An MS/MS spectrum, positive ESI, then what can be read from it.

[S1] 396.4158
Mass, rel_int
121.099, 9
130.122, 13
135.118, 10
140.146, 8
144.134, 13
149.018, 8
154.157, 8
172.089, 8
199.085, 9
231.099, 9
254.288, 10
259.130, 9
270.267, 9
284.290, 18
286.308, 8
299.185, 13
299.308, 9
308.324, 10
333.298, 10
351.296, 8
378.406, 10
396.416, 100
Tentative composition C26H54NO+. A better scan would help confirm this. Retention 11.7 min.

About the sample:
Source given for the study: Homo sapiens
Mass spectrometer: maXis
Sample metadata: dose: pH 7
Data set: WinCF pH Experiment Dec 2015
Tags: Cystic Fibrosis
